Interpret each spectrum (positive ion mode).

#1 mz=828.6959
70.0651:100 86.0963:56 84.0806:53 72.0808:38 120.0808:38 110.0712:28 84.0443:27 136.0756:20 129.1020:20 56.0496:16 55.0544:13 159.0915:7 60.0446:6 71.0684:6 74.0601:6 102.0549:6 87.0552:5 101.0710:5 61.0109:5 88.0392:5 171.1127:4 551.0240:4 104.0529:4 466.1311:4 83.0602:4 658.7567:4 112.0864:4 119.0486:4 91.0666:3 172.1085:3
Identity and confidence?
By mass alone: 159.0915 C10H11N2+, 136.0756 C8H10NO+, 110.0712 C5H8N3+, 102.0549 C4H8NO2+, 87.0552 C3H7N2O+, 86.0963 C5H12N+, 84.0806 C5H10N+, 84.0443 C4H6NO+, 74.0601 C3H8NO+, 72.0808 C4H10N+, 70.0651 C4H8N+, 60.0446 C2H6NO+, 56.0496 C3H6N+, 55.0544 C4H7+. Commonly read as 136.0756 (tyrosine immonium), 110.0712 (histidine immonium), 86.0963 (leucine or isoleucine immonium), though other structures fit. No formula scored well. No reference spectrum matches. tR 5.2 min.

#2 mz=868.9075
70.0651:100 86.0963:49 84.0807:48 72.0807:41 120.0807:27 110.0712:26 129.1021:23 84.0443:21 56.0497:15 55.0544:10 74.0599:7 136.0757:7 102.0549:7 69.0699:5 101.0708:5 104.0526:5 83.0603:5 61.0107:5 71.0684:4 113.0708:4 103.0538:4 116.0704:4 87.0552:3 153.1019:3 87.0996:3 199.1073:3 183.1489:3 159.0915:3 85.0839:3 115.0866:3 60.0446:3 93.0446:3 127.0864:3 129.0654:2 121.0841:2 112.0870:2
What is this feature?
By mass alone: 136.0757 C8H10NO+, 110.0712 C5H8N3+, 102.0549 C4H8NO2+, 101.0708 C4H9N2O+, 86.0963 C5H12N+, 84.0807 C5H10N+, 84.0443 C4H6NO+, 74.0599 C3H8NO+, 72.0807 C4H10N+, 70.0651 C4H8N+, 69.0699 C5H9+, 56.0497 C3H6N+, 55.0544 C4H7+. Commonly read as 110.0712 (histidine immonium), 86.0963 (leucine or isoleucine immonium), 84.0807 (lysine or pipecolate immonium), though other structures fit. No formula scored well. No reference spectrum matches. tR 5.2 min.

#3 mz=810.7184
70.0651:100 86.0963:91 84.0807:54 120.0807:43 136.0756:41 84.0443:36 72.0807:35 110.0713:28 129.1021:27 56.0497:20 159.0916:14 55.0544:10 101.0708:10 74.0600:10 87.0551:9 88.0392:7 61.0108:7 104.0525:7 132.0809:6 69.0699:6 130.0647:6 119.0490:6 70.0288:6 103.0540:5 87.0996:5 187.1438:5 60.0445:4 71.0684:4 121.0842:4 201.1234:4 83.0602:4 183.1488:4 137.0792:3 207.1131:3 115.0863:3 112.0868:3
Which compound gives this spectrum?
By mass alone: 159.0916 C10H11N2+, 136.0756 C8H10NO+, 132.0809 C9H10N+, 130.0647 C9H8N+, 110.0713 C5H8N3+, 103.0540 C8H7+, 101.0708 C4H9N2O+, 88.0392 C3H6NO2+, 87.0551 C3H7N2O+, 86.0963 C5H12N+, 84.0807 C5H10N+, 84.0443 C4H6NO+, 74.0600 C3H8NO+, 72.0807 C4H10N+, 70.0651 C4H8N+, 70.0288 C3H4NO+, 69.0699 C5H9+, 56.0497 C3H6N+, 55.0544 C4H7+. Commonly read as 136.0756 (tyrosine immonium), 110.0713 (histidine immonium), 86.0963 (leucine or isoleucine immonium), though other structures fit. No formula scored well. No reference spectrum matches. tR 5.1 min.

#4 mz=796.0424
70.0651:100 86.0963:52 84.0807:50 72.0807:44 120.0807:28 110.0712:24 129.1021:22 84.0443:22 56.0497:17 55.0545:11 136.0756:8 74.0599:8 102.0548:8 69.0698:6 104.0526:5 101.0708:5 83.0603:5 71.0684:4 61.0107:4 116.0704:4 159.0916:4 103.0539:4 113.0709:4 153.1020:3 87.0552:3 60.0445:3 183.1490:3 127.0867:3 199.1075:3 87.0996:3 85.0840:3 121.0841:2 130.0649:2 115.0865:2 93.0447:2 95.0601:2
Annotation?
By mass alone: 136.0756 C8H10NO+, 110.0712 C5H8N3+, 102.0548 C4H8NO2+, 86.0963 C5H12N+, 84.0807 C5H10N+, 84.0443 C4H6NO+, 74.0599 C3H8NO+, 72.0807 C4H10N+, 70.0651 C4H8N+, 69.0698 C5H9+, 56.0497 C3H6N+, 55.0545 C4H7+. Commonly read as 110.0712 (histidine immonium), 86.0963 (leucine or isoleucine immonium), 84.0807 (lysine or pipecolate immonium), though other structures fit. No formula scored well. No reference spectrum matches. tR 5.2 min.

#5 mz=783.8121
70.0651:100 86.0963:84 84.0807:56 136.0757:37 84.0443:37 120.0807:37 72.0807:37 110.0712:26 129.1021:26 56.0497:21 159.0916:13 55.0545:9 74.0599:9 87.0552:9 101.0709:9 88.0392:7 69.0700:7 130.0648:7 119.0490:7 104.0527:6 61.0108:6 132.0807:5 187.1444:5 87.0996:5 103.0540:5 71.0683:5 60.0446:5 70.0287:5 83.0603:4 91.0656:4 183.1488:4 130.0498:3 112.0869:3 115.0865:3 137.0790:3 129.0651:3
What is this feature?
By mass alone: 159.0916 C10H11N2+, 136.0757 C8H10NO+, 132.0807 C9H10N+, 130.0648 C9H8N+, 110.0712 C5H8N3+, 103.0540 C8H7+, 101.0709 C4H9N2O+, 88.0392 C3H6NO2+, 87.0552 C3H7N2O+, 86.0963 C5H12N+, 84.0807 C5H10N+, 84.0443 C4H6NO+, 74.0599 C3H8NO+, 72.0807 C4H10N+, 70.0651 C4H8N+, 69.0700 C5H9+, 56.0497 C3H6N+, 55.0545 C4H7+. Commonly read as 136.0757 (tyrosine immonium), 110.0712 (histidine immonium), 86.0963 (leucine or isoleucine immonium), though other structures fit. No formula scored well. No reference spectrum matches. tR 5.1 min.

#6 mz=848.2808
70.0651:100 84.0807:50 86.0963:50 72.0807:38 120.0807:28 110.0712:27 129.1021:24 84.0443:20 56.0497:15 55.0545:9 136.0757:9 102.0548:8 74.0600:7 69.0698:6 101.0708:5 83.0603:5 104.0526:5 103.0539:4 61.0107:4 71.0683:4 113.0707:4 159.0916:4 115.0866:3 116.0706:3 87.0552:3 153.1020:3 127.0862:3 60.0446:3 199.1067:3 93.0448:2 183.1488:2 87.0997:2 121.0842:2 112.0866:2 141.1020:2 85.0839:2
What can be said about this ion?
By mass alone: 136.0757 C8H10NO+, 110.0712 C5H8N3+, 102.0548 C4H8NO2+, 101.0708 C4H9N2O+, 86.0963 C5H12N+, 84.0807 C5H10N+, 84.0443 C4H6NO+, 74.0600 C3H8NO+, 72.0807 C4H10N+, 70.0651 C4H8N+, 69.0698 C5H9+, 56.0497 C3H6N+, 55.0545 C4H7+. Commonly read as 110.0712 (histidine immonium), 86.0963 (leucine or isoleucine immonium), 84.0807 (lysine or pipecolate immonium), though other structures fit. No formula scored well. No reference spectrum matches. tR 5.2 min.

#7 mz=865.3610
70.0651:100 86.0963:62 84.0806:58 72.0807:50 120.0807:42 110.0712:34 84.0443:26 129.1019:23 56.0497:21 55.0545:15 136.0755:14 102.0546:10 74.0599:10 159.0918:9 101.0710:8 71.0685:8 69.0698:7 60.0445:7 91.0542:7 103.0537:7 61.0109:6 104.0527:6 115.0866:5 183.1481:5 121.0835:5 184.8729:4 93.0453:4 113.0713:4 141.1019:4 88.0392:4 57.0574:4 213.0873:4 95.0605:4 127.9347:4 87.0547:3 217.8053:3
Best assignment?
By mass alone: 159.0918 C10H11N2+, 136.0755 C8H10NO+, 115.0866 C5H11N2O+, 110.0712 C5H8N3+, 103.0537 C8H7+, 102.0546 C4H8NO2+, 101.0710 C4H9N2O+, 91.0542 C7H7+, 86.0963 C5H12N+, 84.0806 C5H10N+, 84.0443 C4H6NO+, 74.0599 C3H8NO+, 72.0807 C4H10N+, 70.0651 C4H8N+, 69.0698 C5H9+, 60.0445 C2H6NO+, 56.0497 C3H6N+, 55.0545 C4H7+. Commonly read as 110.0712 (histidine immonium), 86.0963 (leucine or isoleucine immonium), 84.0806 (lysine or pipecolate immonium), though other structures fit. No formula scored well. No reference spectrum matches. tR 5.1 min.

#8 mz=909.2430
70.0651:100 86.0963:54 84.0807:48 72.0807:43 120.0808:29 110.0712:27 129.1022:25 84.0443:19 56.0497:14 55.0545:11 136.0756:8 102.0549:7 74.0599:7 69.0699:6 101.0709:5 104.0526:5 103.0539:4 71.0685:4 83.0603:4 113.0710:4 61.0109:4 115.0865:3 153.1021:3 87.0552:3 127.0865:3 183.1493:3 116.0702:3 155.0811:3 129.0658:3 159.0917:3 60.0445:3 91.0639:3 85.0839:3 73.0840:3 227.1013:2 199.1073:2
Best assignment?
By mass alone: 136.0756 C8H10NO+, 110.0712 C5H8N3+, 102.0549 C4H8NO2+, 101.0709 C4H9N2O+, 86.0963 C5H12N+, 84.0807 C5H10N+, 84.0443 C4H6NO+, 74.0599 C3H8NO+, 72.0807 C4H10N+, 70.0651 C4H8N+, 69.0699 C5H9+, 56.0497 C3H6N+, 55.0545 C4H7+. Commonly read as 110.0712 (histidine immonium), 86.0963 (leucine or isoleucine immonium), 84.0807 (lysine or pipecolate immonium), though other structures fit. No formula scored well. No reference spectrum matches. tR 5.2 min.

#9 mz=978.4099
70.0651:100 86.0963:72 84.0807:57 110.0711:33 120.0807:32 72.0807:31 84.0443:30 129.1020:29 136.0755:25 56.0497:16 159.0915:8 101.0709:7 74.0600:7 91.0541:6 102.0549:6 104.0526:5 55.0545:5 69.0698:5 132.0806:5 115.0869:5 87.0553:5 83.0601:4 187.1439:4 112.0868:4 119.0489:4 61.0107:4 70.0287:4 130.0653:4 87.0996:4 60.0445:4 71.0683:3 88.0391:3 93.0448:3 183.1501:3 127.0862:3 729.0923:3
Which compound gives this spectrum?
By mass alone: 159.0915 C10H11N2+, 136.0755 C8H10NO+, 110.0711 C5H8N3+, 102.0549 C4H8NO2+, 101.0709 C4H9N2O+, 91.0541 C7H7+, 86.0963 C5H12N+, 84.0807 C5H10N+, 84.0443 C4H6NO+, 74.0600 C3H8NO+, 72.0807 C4H10N+, 70.0651 C4H8N+, 56.0497 C3H6N+, 55.0545 C4H7+. Commonly read as 136.0755 (tyrosine immonium), 110.0711 (histidine immonium), 86.0963 (leucine or isoleucine immonium), though other structures fit. No formula scored well. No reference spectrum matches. tR 5.2 min.

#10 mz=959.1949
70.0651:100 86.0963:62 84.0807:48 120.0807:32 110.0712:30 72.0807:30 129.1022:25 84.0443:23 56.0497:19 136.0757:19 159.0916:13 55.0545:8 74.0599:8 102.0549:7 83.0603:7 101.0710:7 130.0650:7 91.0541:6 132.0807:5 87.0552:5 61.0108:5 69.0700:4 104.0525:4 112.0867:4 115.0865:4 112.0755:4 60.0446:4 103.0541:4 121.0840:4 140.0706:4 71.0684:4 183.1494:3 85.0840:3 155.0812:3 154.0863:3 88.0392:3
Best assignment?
By mass alone: 159.0916 C10H11N2+, 136.0757 C8H10NO+, 132.0807 C9H10N+, 130.0650 C9H8N+, 110.0712 C5H8N3+, 102.0549 C4H8NO2+, 101.0710 C4H9N2O+, 91.0541 C7H7+, 87.0552 C3H7N2O+, 86.0963 C5H12N+, 84.0807 C5H10N+, 84.0443 C4H6NO+, 83.0603 C4H7N2+, 74.0599 C3H8NO+, 72.0807 C4H10N+, 70.0651 C4H8N+, 56.0497 C3H6N+, 55.0545 C4H7+. Commonly read as 136.0757 (tyrosine immonium), 110.0712 (histidine immonium), 86.0963 (leucine or isoleucine immonium), though other structures fit. No formula scored well. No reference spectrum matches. tR 5.1 min.

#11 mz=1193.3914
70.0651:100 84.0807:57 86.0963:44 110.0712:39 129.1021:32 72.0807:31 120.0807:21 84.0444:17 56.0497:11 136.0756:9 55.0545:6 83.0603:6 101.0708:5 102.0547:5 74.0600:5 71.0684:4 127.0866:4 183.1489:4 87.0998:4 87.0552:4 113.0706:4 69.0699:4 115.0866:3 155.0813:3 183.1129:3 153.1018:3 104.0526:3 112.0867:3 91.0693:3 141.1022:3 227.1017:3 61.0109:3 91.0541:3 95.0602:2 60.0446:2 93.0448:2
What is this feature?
By mass alone: 136.0756 C8H10NO+, 110.0712 C5H8N3+, 102.0547 C4H8NO2+, 101.0708 C4H9N2O+, 86.0963 C5H12N+, 84.0807 C5H10N+, 84.0444 C4H6NO+, 83.0603 C4H7N2+, 72.0807 C4H10N+, 70.0651 C4H8N+, 56.0497 C3H6N+, 55.0545 C4H7+. Commonly read as 110.0712 (histidine immonium), 86.0963 (leucine or isoleucine immonium), 84.0807 (lysine or pipecolate immonium), though other structures fit. No formula scored well. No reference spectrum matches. tR 5.2 min.

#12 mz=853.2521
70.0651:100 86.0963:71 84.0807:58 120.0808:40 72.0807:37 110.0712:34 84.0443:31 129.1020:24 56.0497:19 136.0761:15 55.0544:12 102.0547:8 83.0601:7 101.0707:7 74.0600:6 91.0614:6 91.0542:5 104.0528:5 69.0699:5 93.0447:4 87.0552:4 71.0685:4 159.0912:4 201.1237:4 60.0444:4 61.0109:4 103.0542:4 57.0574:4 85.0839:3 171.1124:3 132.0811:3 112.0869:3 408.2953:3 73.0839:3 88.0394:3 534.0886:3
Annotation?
By mass alone: 136.0761 C8H10NO+, 110.0712 C5H8N3+, 102.0547 C4H8NO2+, 101.0707 C4H9N2O+, 91.0542 C7H7+, 86.0963 C5H12N+, 84.0807 C5H10N+, 84.0443 C4H6NO+, 83.0601 C4H7N2+, 74.0600 C3H8NO+, 72.0807 C4H10N+, 70.0651 C4H8N+, 56.0497 C3H6N+, 55.0544 C4H7+. Commonly read as 136.0761 (tyrosine immonium), 110.0712 (histidine immonium), 86.0963 (leucine or isoleucine immonium), though other structures fit. No formula scored well. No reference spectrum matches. tR 5.3 min.

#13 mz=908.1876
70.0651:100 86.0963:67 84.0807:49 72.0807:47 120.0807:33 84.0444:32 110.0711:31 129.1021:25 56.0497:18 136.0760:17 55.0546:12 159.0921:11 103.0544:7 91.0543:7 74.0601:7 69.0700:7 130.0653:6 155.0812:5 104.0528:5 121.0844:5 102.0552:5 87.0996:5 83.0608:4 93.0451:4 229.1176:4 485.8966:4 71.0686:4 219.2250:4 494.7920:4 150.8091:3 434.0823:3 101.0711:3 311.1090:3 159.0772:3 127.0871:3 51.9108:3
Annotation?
By mass alone: 159.0921 C10H11N2+, 136.0760 C8H10NO+, 130.0653 C9H8N+, 110.0711 C5H8N3+, 103.0544 C8H7+, 91.0543 C7H7+, 86.0963 C5H12N+, 84.0807 C5H10N+, 84.0444 C4H6NO+, 74.0601 C3H8NO+, 72.0807 C4H10N+, 70.0651 C4H8N+, 69.0700 C5H9+, 56.0497 C3H6N+, 55.0546 C4H7+. Commonly read as 136.0760 (tyrosine immonium), 110.0711 (histidine immonium), 86.0963 (leucine or isoleucine immonium), though other structures fit. No formula scored well. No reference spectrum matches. tR 5.1 min.

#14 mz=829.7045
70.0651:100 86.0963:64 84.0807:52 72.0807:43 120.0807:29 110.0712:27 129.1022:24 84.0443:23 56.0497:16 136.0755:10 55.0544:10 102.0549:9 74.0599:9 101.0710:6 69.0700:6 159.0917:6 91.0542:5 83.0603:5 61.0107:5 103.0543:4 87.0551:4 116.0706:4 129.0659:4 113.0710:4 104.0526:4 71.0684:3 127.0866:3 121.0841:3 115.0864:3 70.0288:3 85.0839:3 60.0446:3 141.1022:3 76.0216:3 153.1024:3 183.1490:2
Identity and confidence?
By mass alone: 159.0917 C10H11N2+, 136.0755 C8H10NO+, 110.0712 C5H8N3+, 102.0549 C4H8NO2+, 101.0710 C4H9N2O+, 91.0542 C7H7+, 86.0963 C5H12N+, 84.0807 C5H10N+, 84.0443 C4H6NO+, 74.0599 C3H8NO+, 72.0807 C4H10N+, 70.0651 C4H8N+, 69.0700 C5H9+, 56.0497 C3H6N+, 55.0544 C4H7+. Commonly read as 110.0712 (histidine immonium), 86.0963 (leucine or isoleucine immonium), 84.0807 (lysine or pipecolate immonium), though other structures fit. No formula scored well. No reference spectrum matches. tR 5.1 min.

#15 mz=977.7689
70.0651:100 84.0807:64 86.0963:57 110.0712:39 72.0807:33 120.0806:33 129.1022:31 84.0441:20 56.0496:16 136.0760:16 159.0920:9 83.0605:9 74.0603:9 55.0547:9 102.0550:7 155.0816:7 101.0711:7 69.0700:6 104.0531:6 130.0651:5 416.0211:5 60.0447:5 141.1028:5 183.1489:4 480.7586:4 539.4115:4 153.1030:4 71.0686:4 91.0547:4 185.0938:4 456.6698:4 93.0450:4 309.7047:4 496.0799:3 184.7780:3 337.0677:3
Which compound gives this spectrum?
By mass alone: 159.0920 C10H11N2+, 155.0816 C7H11N2O2+, 136.0760 C8H10NO+, 130.0651 C9H8N+, 110.0712 C5H8N3+, 102.0550 C4H8NO2+, 101.0711 C4H9N2O+, 86.0963 C5H12N+, 84.0807 C5H10N+, 84.0441 C4H6NO+, 83.0605 C4H7N2+, 74.0603 C3H8NO+, 72.0807 C4H10N+, 70.0651 C4H8N+, 69.0700 C5H9+, 56.0496 C3H6N+, 55.0547 C4H7+. Commonly read as 136.0760 (tyrosine immonium), 110.0712 (histidine immonium), 86.0963 (leucine or isoleucine immonium), though other structures fit. No formula scored well. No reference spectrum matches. tR 5.2 min.

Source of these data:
Species: Mus musculus
Acquired on: Q Exactive
Preparation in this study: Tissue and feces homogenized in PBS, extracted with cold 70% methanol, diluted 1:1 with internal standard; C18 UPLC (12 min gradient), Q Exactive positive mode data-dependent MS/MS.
Extract: 70% methanol
Material: liver
Genotype: Baat knockout
Project: BAAT knockout mouse metabolome
MassIVE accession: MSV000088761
